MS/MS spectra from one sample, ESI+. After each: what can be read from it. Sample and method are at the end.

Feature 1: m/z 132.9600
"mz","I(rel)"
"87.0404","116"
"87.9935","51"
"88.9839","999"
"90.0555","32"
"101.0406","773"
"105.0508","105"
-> Likely inorganic or metal-containing ion. This scan alone may not settle the call. Observed at 14.6 min.

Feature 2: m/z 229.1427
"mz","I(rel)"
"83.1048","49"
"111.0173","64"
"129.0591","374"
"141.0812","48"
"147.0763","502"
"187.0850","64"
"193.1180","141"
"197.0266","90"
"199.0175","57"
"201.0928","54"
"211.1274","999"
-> Tentative composition C12H21O4+. This scan alone may not settle the call. Some main peaks are unassigned, so the spectrum may be mixed. Observed at 14.6 min.

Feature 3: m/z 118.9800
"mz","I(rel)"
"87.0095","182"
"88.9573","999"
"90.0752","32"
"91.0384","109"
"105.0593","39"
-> Likely inorganic or metal-containing ion. This scan alone may not settle the call. Observed at 14.6 min.

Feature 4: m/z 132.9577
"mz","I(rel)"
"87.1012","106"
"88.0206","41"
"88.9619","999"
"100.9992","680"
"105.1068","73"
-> Likely inorganic or metal-containing ion. This scan alone may not settle the call. Observed at 14.6 min.

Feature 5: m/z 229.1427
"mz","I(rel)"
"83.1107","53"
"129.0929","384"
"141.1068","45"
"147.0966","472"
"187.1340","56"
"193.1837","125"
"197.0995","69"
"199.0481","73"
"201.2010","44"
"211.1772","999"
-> Tentative composition C12H21O4+. This scan alone may not settle the call. Some main peaks are unassigned, so the spectrum may be mixed. Observed at 14.6 min.

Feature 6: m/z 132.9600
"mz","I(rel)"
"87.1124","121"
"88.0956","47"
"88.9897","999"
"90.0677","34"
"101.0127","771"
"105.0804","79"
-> Likely inorganic or metal-containing ion. This scan alone may not settle the call. Observed at 14.6 min.

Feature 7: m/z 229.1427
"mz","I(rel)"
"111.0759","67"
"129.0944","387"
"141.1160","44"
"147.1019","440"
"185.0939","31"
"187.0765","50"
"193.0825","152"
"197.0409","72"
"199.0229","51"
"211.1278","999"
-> Tentative composition C12H21O4+. This scan alone may not settle the call. Some main peaks are unassigned, so the spectrum may be mixed. Observed at 14.6 min.

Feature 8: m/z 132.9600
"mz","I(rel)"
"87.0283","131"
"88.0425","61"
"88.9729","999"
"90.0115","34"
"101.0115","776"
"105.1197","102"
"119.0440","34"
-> Likely inorganic or metal-containing ion. This scan alone may not settle the call. Observed at 14.6 min.

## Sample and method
Source: Homo sapiens
Acquired on: LTQ Orbitrap Velos (Thermo Scientific)
Preparation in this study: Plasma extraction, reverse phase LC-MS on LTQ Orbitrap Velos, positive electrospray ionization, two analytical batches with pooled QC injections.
Sample metadata: material: maternal plasma
Dataset: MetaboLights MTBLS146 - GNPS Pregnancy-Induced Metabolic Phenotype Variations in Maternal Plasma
